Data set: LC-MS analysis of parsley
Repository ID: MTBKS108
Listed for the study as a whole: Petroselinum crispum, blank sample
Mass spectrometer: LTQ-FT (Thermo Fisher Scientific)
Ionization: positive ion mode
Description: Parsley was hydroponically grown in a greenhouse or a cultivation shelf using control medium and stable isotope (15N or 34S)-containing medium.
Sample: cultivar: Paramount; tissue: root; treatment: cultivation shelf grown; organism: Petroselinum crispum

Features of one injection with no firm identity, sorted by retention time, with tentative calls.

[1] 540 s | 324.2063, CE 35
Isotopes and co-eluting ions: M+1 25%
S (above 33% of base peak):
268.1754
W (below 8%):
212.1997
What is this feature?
Tentative composition C20H26N3O+. This scan alone may not settle the call. Some main peaks are unassigned, so the spectrum may be mixed.

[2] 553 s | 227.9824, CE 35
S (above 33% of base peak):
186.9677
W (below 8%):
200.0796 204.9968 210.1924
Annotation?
Likely inorganic or metal-containing ion. Estimated probability 0.65.

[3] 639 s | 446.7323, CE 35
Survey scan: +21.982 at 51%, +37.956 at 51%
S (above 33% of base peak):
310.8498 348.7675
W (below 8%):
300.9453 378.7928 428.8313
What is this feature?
Likely inorganic or metal-containing ion. Estimated probability 0.65.

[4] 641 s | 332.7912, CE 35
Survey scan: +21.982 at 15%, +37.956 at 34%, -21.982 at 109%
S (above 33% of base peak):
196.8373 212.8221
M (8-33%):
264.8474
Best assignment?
Likely inorganic or metal-containing ion. Estimated probability 0.65.

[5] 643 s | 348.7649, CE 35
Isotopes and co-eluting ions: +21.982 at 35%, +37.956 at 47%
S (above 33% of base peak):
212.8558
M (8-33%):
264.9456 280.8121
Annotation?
Likely inorganic or metal-containing ion. Estimated probability 0.65.

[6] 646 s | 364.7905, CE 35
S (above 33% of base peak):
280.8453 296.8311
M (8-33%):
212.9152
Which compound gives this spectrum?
Likely inorganic or metal-containing ion. Estimated probability 0.65.

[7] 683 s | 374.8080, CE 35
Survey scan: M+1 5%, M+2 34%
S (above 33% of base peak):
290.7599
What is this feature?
Likely inorganic or metal-containing ion. This scan alone may not settle the call. Estimated probability 0.78.

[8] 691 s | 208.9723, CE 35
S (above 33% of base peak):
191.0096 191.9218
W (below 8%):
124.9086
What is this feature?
Likely inorganic or metal-containing ion. Estimated probability 0.65.

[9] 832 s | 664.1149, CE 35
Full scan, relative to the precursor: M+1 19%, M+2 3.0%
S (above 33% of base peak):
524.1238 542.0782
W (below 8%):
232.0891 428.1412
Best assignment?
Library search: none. Ranked ion formulas (unconfirmed): C39H23NO8P+ (100% of fragment height).

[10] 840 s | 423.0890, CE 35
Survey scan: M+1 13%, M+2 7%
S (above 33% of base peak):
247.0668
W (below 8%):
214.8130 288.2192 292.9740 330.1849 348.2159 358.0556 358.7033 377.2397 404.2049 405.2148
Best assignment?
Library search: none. Ranked ion formulas (unconfirmed): C12H24O14P+ (31% of fragment height).

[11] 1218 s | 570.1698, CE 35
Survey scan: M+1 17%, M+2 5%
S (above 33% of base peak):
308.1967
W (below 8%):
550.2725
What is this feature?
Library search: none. Ranked ion formulas (unconfirmed): C25H29N3NaO11+ (66% of fragment height).

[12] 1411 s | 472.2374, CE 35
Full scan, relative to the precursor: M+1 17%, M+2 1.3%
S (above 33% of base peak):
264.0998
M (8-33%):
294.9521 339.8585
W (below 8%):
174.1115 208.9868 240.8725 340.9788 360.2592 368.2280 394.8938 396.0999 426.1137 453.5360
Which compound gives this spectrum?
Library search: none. Ranked ion formulas (unconfirmed): C23H40NO5P2+ (39% of fragment height).

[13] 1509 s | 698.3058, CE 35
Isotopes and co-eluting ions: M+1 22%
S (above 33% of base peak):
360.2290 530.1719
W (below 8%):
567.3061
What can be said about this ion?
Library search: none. Ranked ion formulas (unconfirmed): C35H50NNaO10P+ (90% of fragment height).

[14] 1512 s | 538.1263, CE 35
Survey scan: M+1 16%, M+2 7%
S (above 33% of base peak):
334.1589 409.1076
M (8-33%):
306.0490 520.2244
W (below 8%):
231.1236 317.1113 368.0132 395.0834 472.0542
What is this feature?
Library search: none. No confident formula.

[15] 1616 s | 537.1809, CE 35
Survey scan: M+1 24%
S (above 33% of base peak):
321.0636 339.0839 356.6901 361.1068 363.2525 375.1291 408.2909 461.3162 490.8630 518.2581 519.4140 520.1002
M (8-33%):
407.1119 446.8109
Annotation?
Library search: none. No confident formula. Neutral losses: C6H10O5 to 375.1291.

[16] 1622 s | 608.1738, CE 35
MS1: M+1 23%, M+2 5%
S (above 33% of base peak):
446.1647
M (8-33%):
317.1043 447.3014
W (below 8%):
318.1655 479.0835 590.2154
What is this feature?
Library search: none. Ranked ion formulas (unconfirmed): C29H31NNaO12+ (81% of fragment height).

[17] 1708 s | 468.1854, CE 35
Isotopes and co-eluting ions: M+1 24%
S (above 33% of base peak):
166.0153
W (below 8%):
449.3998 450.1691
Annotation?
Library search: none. No confident formula.

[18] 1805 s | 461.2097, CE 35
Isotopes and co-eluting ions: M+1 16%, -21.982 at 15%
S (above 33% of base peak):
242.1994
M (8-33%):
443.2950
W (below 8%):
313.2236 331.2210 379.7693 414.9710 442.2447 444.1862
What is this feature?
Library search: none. No confident formula.

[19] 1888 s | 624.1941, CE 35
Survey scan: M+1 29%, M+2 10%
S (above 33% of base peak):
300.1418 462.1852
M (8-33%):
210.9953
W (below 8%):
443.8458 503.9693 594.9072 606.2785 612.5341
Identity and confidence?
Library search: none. Ranked ion formulas (unconfirmed): C32H31N3NaO9+ (57% of fragment height).

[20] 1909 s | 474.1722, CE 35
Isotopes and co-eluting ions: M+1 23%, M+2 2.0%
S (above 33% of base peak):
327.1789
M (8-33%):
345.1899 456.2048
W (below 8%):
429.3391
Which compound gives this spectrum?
Tentatively Folinic acid, Nc1nc(=O)c2c([nH]1)NCC(CNc1ccc(C(=O)NC(CCC(=O)O)C(=O)O)cc1)N2C=O (C20H23N7O7, [M+H]+). Estimated probability 0.56.
Possible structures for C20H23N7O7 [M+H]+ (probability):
- Folinic acid, Nc1nc(=O)c2c([nH]1)NCC(CNc1ccc(C(=O)NC(CCC(=O)O)C(=O)O)cc1)N2C=O, p=0.56
- other, p=0.44

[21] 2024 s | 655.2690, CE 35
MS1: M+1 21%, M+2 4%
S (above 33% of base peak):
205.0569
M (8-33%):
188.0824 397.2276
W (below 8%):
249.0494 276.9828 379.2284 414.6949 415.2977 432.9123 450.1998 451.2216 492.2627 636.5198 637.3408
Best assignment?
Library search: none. No confident formula.

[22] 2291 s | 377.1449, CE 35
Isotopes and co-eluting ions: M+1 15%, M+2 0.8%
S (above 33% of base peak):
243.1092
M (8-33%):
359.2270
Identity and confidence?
Tentative composition C17H21N4O6+. This scan alone may not settle the call. Estimated probability 0.88.
Possible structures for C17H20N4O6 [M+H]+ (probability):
- Riboflavin, Cc1cc2nc3c(=O)[nH]c(=O)nc-3n(CC(O)C(O)C(O)CO)c2cc1C, p=0.21
- other, p=0.79

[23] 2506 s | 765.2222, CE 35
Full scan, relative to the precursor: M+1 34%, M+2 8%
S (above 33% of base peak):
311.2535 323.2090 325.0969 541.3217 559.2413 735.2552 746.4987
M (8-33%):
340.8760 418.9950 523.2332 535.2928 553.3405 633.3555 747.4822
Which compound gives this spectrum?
Tentative composition C33H42NaO19+. This scan alone may not settle the call.

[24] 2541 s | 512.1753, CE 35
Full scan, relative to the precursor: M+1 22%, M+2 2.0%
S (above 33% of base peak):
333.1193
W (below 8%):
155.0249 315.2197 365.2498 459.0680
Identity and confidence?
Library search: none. No confident formula.

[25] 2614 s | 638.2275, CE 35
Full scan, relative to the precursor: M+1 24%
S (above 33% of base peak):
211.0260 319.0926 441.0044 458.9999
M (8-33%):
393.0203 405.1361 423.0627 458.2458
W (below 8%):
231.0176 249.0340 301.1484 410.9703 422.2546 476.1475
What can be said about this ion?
Tentative composition C26H40NO17+. This scan alone may not settle the call.

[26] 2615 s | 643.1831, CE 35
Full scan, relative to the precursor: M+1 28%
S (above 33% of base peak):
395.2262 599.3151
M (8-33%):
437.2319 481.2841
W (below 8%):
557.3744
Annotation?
Tentative composition C26H36NaO17+. Another ion of the same compound would help confirm this. Some main peaks are unassigned, so the spectrum may be mixed.

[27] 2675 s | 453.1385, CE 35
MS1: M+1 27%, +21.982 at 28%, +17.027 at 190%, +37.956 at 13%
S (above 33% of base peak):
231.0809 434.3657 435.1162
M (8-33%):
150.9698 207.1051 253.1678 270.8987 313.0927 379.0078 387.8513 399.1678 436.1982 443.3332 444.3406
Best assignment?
Tentative composition C21H25O11+. Some main peaks are unassigned, so the spectrum may be mixed.

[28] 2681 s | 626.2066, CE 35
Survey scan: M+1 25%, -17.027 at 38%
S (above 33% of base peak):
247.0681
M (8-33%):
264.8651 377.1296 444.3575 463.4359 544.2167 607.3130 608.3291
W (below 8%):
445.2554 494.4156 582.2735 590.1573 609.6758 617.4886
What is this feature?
Tentative composition C28H36NO15+. This scan alone may not settle the call.

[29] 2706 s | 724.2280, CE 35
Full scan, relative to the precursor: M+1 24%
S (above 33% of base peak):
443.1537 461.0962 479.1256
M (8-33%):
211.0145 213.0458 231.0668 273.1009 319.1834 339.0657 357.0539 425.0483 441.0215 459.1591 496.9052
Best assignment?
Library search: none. No confident formula.
